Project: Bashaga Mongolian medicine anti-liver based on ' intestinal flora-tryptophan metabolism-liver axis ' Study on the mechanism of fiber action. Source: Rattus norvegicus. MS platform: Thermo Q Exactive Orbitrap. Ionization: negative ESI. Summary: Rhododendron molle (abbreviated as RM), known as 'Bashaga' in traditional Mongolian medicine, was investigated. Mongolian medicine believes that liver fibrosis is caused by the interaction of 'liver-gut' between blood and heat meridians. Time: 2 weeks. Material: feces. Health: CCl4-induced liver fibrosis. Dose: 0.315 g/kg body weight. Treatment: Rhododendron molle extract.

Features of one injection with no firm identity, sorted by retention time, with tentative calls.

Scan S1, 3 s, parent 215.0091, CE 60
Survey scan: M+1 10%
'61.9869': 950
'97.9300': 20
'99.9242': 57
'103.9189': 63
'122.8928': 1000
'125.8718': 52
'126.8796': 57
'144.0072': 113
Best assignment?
Likely inorganic or metal-containing ion.

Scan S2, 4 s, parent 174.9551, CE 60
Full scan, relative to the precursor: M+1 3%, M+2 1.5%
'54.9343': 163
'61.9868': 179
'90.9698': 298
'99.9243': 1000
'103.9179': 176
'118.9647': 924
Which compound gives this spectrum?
Likely inorganic or metal-containing ion.

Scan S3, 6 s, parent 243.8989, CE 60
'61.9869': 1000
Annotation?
Likely inorganic or metal-containing ion. This scan alone may not settle the call.
